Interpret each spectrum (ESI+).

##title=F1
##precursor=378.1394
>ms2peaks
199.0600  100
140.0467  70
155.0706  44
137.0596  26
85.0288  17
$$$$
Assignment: Assigned ions: 199.0600 C9H11O5+, 155.0706 C8H11O3+, 137.0596 C8H9O2+, 85.0288 C4H5O2+. [M+NH4]+ of C15H20O10; probably Glucosyringic acid, COc1cc(C(=O)O)cc(OC)c1OC1OC(CO)C(O)C(O)C1O or a near isomer. (p = 0.86).
Ranked candidates for C15H20O10 [M+NH4]+: Glucosyringic acid, COc1cc(C(=O)O)cc(OC)c1OC1OC(CO)C(O)C(O)C1O (13%) | Benzoic acid + 1O, 2MeO, O-Hex, COc1cc(C(=O)OC2OC(CO)C(O)C(O)C2O)cc(OC)c1O (9%) | something else (78%)

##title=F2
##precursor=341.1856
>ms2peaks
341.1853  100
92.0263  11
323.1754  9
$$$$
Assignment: Losses from the precursor: H2O to 323.1754. Likely formula C20H24N2O3 ([M+H]+, ion C20H25N2O3+). This scan alone may not settle the call. (p = 0.82).
Ranked candidates for C20H24N2O3 [M+H]+: 3-hydroxyquinidine, C=CC1(O)CN2CCC1CC2C(O)c1ccnc2ccc(OC)cc12 (42%) | C=CC1CN2CCC1CC2(O)C(O)c1ccnc2ccc(OC)cc12 (8%) | C=CC1(O)CN2CCC1CC2C(O)c1ccnc2ccc(CO)cc12 (5%) | C=CC1(O)CN2CCC1CC2C(O)c1cnc2ccc(OC)cc2c1 (5%) | something else (40%)

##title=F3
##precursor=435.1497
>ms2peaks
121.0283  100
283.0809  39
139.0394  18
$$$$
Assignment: Assigned ions: 283.0809 C13H15O7+, 139.0394 C7H7O3+, 121.0283 C7H5O2+. [M+H]+ of C18H26O12; a weak lead is O=C(OCC1OC(OCC(O)C(O)C(O)CO)C(O)C(O)C1O)c1ccc(O)cc1 or something close to it. (p = 0.50).
Ranked candidates for C18H26O12 [M+H]+: O=C(OCC1OC(OCC(O)C(O)C(O)CO)C(O)C(O)C1O)c1ccc(O)cc1 (13%) | something else (87%)

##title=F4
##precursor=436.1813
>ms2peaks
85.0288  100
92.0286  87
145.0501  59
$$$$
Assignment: Fragments: 145.0501 C6H9O4+, 85.0288 C4H5O2+. Ion formula probably C18H30NO11+. (p = 0.67).
Ranked candidates for C18H26O11 [M+NH4]+: OCC1OC(OC2C(CO)OC(Oc3ccccc3)C(O)C2O)C(O)C(O)C1O (30%) | COc1ccccc1OC1OC(COC2OC(CO)C(O)C2O)C(O)C(O)C1O (9%) | OCC1OC(OC2C(Oc3ccccc3)OC(CO)C(O)C2O)C(O)C(O)C1O (8%) | COc1ccc(OC2OCC(O)C(OC3OC(CO)C(O)C(O)C3O)C2O)cc1 (3%) | something else (50%)

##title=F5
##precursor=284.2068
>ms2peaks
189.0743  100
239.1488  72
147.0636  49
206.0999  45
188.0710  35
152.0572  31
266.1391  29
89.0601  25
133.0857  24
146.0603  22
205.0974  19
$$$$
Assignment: Losses from the precursor: C2H7N to 239.1488. Composition C12H30NO6+; not identified further. This scan alone may not settle the call. Some main peaks are unassigned, so the spectrum may be mixed.

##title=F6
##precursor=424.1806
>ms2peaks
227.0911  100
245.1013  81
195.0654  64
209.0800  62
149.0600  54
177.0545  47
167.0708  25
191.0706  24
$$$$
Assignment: Peaks explained: 245.1013 C11H17O6+, 227.0911 C11H15O5+, 195.0654 C10H11O4+. Likely formula C17H26O11 ([M+NH4]+, ion C17H30NO11+). (p = 0.89).
Ranked candidates for C17H26O11 [M+NH4]+: Ipolamiide, COC(=O)C1=COC(OC2OC(CO)C(O)C(O)C2O)C2C(C)(O)CCC12O (29%) | 5,9-epi-penstemoside, COC(=O)C1=COC(OC2OC(CO)C(O)C(O)C2O)C2C(C)CC(O)C12O (6%) | Shanzhiside methyl ester, COC(=O)C1=COC(OC2OC(CO)C(O)C(O)C2O)C2C1C(O)CC2(C)O (6%) | something else (59%)

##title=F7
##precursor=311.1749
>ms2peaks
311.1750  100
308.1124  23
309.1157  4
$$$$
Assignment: Ion formula probably C19H23N2O2+. This scan alone may not settle the call.

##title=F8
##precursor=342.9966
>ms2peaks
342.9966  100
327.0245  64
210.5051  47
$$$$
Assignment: Reads as inorganic or metal-containing ion. This scan alone may not settle the call. (p = 0.78).

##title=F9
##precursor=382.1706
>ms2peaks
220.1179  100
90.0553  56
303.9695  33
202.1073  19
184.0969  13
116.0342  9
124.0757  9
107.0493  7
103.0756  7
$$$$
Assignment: Losses from the precursor: C6H10O5 to 220.1179, C6H12O6 to 202.1073. Fragments: 220.1179 C9H18NO5+, 202.1073 C9H16NO4+, 184.0969 C9H14NO3+, 90.0553 C3H8NO2+. [M+H]+ of C15H27NO10; a weak lead is CC(C)(COC1OC(CO)C(O)C(O)C1O)C(O)C(=O)NCCC(=O)O or something close to it. (p = 0.52).
Ranked candidates for C15H27NO10 [M+H]+: CC(C)(COC1OC(CO)C(O)C(O)C1O)C(O)C(=O)NCCC(=O)O (15%) | something else (85%)

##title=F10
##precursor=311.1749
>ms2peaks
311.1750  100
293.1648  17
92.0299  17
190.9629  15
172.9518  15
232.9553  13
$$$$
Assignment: Losses from the precursor: H2O to 293.1648. Ion formula probably C19H23N2O2+.

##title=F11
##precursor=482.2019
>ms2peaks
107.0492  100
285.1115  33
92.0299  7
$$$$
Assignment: Composition C23H32NO10+; not identified further. This ion alone may not settle the call. (p = 0.92).

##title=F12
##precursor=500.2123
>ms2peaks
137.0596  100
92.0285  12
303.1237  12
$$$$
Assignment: Fragments: 303.1237 C17H19O5+, 137.0596 C8H9O2+. Ion formula probably C23H34NO11+. (p = 0.82).

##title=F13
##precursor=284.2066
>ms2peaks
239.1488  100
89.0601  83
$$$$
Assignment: Losses from the precursor: C2H7N to 239.1488. Likely formula C12H26O6 ([M+NH4]+, ion C12H30NO6+). Likely class: Organooxygen compounds. This scan alone may not settle the call. (p = 0.86).
Ranked candidates for C12H26O6 [M+NH4]+: 3,6,9,12,15-Pentaoxaheptadecan-1-ol, CCOCCOCCOCCOCCOCCO (49%) | something else (51%)

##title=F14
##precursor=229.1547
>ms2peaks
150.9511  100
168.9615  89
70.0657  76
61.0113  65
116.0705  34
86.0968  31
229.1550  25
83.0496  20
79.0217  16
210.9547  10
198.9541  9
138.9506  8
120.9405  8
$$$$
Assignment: Ion formula probably C11H21N2O3+. Some main peaks are unassigned, so the spectrum may be mixed.

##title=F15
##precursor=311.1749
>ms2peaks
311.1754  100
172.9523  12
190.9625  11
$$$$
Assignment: Composition C19H23N2O2+; not identified further. This scan alone may not settle the call.

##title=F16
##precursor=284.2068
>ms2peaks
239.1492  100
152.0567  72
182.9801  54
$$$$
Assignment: Losses from the precursor: C2H7N to 239.1492. Composition C12H30NO6+; not identified further. This scan alone may not settle the call.

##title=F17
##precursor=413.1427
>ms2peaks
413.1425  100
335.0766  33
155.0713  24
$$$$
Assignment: Ion formula probably C17H26NaO10+. This ion alone may not settle the call.

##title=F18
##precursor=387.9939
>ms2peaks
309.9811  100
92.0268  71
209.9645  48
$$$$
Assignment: Reads as inorganic or metal-containing ion. This scan alone may not settle the call. (p = 0.78).

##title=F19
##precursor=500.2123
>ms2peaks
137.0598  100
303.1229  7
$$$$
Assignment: Fragment formulas: 303.1229 C17H19O5+, 137.0598 C8H9O2+. Ion formula probably C23H34NO11+. (p = 0.82).

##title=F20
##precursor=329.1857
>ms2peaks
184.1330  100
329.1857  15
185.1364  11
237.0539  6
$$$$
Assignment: Likely formula C19H24N2O3 ([M+H]+, ion C19H25N2O3+). (p = 0.85).
Ranked candidates for C19H24N2O3 [M+H]+: CCOC(=O)C1CCN(C(C)C(=O)c2c[nH]c3ccccc23)CC1 (43%) | something else (57%)

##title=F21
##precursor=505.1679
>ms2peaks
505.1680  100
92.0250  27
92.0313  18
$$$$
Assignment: Ion formula probably C23H30NaO11+. This ion alone may not settle the call. (p = 0.81).

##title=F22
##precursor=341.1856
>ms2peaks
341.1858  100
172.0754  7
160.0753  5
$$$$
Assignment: Likely formula C20H24N2O3 ([M+H]+, ion C20H25N2O3+). This scan alone may not settle the call. (p = 0.82).
Ranked candidates for C20H24N2O3 [M+H]+: 3-hydroxyquinidine, C=CC1(O)CN2CCC1CC2C(O)c1ccnc2ccc(OC)cc12 (42%) | C=CC1CN2CCC1CC2(O)C(O)c1ccnc2ccc(OC)cc12 (8%) | C=CC1(O)CN2CCC1CC2C(O)c1ccnc2ccc(CO)cc12 (5%) | C=CC1(O)CN2CCC1CC2C(O)c1cnc2ccc(OC)cc2c1 (5%) | something else (40%)

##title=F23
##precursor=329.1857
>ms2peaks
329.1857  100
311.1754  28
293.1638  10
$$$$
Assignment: Losses from the precursor: H2O to 311.1754, 2 H2O to 293.1638. Likely formula C19H24N2O3 ([M+H]+, ion C19H25N2O3+). This scan alone may not settle the call. (p = 0.82).

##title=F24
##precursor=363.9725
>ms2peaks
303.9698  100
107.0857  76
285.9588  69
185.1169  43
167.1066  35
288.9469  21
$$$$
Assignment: Reads as inorganic or metal-containing ion. This scan alone may not settle the call. (p = 0.78).

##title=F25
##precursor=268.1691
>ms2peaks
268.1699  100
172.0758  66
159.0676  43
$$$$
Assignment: Likely formula C18H21NO ([M+H]+, ion C18H22NO+). Likely class: Quinolines and derivatives. (p = 0.78).
